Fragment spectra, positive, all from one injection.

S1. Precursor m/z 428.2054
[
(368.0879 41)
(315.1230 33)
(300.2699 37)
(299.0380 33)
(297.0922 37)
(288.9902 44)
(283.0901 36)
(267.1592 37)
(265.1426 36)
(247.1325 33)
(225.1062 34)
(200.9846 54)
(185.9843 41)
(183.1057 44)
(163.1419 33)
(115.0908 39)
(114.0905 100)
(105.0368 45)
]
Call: Not annotated. Retention time: 92 s.

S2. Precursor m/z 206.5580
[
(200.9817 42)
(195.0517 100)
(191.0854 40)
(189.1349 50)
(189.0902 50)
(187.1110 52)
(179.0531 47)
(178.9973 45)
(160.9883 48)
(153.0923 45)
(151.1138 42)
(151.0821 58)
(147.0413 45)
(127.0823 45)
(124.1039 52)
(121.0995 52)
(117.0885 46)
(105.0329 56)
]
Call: Not annotated. Retention time: 110 s.

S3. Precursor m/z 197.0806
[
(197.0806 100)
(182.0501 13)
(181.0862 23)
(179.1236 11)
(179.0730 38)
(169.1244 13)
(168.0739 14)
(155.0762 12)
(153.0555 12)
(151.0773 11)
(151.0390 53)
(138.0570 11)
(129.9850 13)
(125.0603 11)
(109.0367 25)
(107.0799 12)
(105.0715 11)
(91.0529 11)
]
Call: Ion formula probably C10H13O4+. Retention time: 138 s.

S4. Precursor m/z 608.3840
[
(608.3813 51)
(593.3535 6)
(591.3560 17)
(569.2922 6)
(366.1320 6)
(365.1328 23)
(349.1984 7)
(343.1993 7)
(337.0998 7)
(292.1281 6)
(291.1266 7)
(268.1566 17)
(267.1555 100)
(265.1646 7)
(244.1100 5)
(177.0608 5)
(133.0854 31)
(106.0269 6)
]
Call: Neutral losses: NH3 to 591.3560. Retention time: 180 s.

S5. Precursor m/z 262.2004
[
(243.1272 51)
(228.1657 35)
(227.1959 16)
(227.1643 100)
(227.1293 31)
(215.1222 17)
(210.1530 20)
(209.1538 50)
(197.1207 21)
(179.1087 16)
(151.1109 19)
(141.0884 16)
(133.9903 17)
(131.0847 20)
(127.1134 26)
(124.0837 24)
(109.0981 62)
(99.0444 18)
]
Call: Composition C13H28NO4+; not identified further. A better scan would help confirm this. Much of the strong signal is not assigned to this ion. Retention time: 180 s.

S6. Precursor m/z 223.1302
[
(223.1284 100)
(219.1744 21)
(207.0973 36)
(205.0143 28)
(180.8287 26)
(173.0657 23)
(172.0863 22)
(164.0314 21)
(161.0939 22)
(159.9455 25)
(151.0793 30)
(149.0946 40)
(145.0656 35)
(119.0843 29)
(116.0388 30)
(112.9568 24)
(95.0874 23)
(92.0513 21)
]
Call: No annotation. Retention time: 180 s.

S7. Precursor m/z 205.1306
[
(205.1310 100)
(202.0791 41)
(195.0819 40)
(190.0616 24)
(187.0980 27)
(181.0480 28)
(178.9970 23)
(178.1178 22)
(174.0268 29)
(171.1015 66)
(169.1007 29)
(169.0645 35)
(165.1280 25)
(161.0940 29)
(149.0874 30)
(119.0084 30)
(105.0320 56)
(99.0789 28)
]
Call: No confident match or formula. Retention time: 197 s.

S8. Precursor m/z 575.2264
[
(572.2768 6)
(545.7460 6)
(452.2152 6)
(436.8553 7)
(367.2057 6) C27H27O+
(367.1484 7)
(366.1385 16)
(365.1891 7)
(365.1370 100)
(339.1057 5)
(337.1068 13)
(267.1217 5)
(234.0826 6)
(233.0776 17) C11H14NaO4+
(227.1355 5)
(190.1109 9)
(181.0935 5)
(167.1342 5)
]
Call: Ion formula probably C31H36NaO9+. (p = 0.53). Retention time: 204 s.

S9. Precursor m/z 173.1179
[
(161.1296 13)
(160.0766 12)
(155.1306 11)
(155.1067 81) C9H15O2+ (H2O lost)
(148.9796 16)
(138.0964 14)
(137.0971 50) C9H13O+ (2 H2O lost)
(130.0665 11)
(119.0853 12) C9H11+ (3 H2O lost)
(114.0960 14)
(113.0977 23)
(113.0588 21) C6H9O2+ (C3H8O lost)
(109.1023 23)
(101.0627 13)
(95.0848 100) C7H11+ (C2H6O3 lost)
(91.0567 13)
(85.1006 15) C6H13+ (C3H4O3 lost)
(85.0658 15) C5H9O+ (C4H8O2 lost)
]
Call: C9H17O3+; most likely C9H16O3 as [M+H]+. No structure assigned. (p = 0.89). Retention time: 217 s.

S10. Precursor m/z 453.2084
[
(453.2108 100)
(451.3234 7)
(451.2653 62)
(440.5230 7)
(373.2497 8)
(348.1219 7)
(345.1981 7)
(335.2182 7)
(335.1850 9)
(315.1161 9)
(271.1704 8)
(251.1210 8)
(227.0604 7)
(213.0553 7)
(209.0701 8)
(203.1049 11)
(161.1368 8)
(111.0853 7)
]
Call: Ion formula probably C21H34NaO9+. Another ion of the same compound would help confirm this. Retention time: 252 s.

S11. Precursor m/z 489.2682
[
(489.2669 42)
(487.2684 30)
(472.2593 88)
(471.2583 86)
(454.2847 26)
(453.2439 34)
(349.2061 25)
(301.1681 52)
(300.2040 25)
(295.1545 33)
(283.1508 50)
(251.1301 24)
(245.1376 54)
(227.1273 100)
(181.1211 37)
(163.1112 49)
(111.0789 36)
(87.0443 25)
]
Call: Ion formula probably C24H41O10+. A better scan would help confirm this. Retention time: 268 s.

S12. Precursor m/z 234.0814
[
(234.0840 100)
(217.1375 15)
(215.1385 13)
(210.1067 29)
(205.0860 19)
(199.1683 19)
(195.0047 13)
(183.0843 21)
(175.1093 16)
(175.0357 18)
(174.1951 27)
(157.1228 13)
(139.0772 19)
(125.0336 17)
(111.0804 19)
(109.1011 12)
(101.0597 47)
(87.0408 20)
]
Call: By mass alone: 109.1011 C8H13+. Retention time: 278 s.

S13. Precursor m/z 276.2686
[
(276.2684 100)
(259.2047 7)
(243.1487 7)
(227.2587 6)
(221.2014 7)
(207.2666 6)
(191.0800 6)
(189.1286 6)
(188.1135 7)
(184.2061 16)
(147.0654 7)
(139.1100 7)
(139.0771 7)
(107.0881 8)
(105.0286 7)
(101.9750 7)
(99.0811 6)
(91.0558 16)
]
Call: Ion formula probably C19H34N+. Retention time: 307 s.

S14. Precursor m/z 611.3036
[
(611.3048 100) C29H48NaO12+ (precursor)
(609.3328 3)
(609.2852 3)
(608.3618 3)
(438.2210 3) C21H35NaO8+•
(437.2137 8) C21H34NaO8+
(424.2000 4)
(423.1978 17) C20H32NaO8+
(338.1063 4)
(337.1012 8)
(213.1103 4) C9H18NaO4+
(211.0924 8)
(197.0773 5) C8H14NaO4+
(175.1091 5) C10H16NaO+
(171.1006 6) C9H15O3+
(169.1000 5)
(125.0939 4) C6H14NaO+
(119.0850 5) C9H11+
]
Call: Ion formula probably C29H48NaO12+. Retention time: 308 s.

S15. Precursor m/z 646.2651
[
(337.1068 42) C20H17O5+
(332.1510 13) C18H22NO5+
(316.1286 7)
(315.1240 44) C18H19O5+
(150.0627 10)
(149.0601 100) C9H9O2+
]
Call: Ion formula probably C36H40NO10+. Another ion of the same compound would help confirm this. (p = 0.51). Retention time: 332 s.

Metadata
Sample origin: Homo sapiens
MS platform: maXis
Preparation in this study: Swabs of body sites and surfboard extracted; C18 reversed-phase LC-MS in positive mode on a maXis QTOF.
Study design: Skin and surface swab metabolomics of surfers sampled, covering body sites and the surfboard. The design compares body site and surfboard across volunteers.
Material: skin swab: Foot
Method: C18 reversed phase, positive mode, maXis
Study: Surferbiome Ireland
Keywords: surfer, american gut
